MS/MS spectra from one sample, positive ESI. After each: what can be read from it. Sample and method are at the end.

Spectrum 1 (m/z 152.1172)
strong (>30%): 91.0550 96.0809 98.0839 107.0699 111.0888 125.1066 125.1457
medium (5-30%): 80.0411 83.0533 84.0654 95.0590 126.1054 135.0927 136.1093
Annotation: Neutral losses: HCN to 125.1066. Ranked ion formulas (unconfirmed): C8H14N3+ 0.60. Top candidate: [M+H]+ of C8H13N3. If C8H14N3+: main product ions: 135.0927 C8H11N2+, 125.1066 C7H13N2+, 96.0809 C6H10N+, 91.0550 C7H7+. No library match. It comes off at 598 s.

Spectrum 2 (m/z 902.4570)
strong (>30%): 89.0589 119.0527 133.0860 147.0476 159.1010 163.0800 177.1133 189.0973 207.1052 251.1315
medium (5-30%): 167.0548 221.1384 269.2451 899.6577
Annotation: Small ions: 89.0589 C4H9O2+. Commonly read as 89.0589 (polyethylene glycol unit), though other structures fit. No confident formula. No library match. It comes off at 565 s.

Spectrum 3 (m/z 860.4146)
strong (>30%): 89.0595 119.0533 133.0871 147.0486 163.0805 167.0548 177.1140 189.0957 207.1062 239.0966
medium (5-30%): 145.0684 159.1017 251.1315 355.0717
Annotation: Small ions: 89.0595 C4H9O2+. Commonly read as 89.0595 (polyethylene glycol unit), though other structures fit. No confident formula. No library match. It comes off at 566 s.

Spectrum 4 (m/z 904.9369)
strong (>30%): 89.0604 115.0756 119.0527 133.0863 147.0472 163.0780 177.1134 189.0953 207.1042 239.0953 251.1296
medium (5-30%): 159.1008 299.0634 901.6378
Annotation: Small ions: 133.0863 C6H13O3+, 89.0604 C4H9O2+. Commonly read as 133.0863 (polyethylene glycol unit), 89.0604 (polyethylene glycol unit), though other structures fit. No confident formula. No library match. It comes off at 564 s.

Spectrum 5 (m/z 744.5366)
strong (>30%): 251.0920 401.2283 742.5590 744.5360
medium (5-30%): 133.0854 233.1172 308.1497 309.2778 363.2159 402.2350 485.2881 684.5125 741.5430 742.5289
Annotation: No confident formula. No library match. It comes off at 555 s.

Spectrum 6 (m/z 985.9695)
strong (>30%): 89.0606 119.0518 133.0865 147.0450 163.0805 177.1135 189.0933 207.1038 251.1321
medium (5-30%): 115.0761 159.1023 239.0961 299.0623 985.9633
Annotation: Small ions: 159.1023 C8H15O3+, 133.0865 C6H13O3+, 115.0761 C6H11O2+, 89.0606 C4H9O2+. Commonly read as 133.0865 (polyethylene glycol unit), 89.0606 (polyethylene glycol unit), though other structures fit. No confident formula. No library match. It comes off at 589 s.

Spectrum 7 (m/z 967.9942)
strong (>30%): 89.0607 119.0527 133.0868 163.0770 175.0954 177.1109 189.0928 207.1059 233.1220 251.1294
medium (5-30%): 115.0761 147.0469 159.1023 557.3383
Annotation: Small ions: 159.1023 C8H15O3+, 133.0868 C6H13O3+, 115.0761 C6H11O2+, 89.0607 C4H9O2+. Commonly read as 133.0868 (polyethylene glycol unit), 89.0607 (polyethylene glycol unit), though other structures fit. No confident formula. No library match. It comes off at 562 s.

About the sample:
Organism: Homo sapiens
MS platform: maXis
Preparation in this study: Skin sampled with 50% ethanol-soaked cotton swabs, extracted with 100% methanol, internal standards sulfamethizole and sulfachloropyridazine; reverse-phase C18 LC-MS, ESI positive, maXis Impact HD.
Clinical group: transplant recipients, chronic illness
Extract: methanol 100%
Method: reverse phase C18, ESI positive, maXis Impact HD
Side: Left
Material: hand skin swab
Treatment: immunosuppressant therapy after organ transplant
Time: clinic visit
Title: ImmunosuppressantStudy Skin mzXML PUBLIC
Accession: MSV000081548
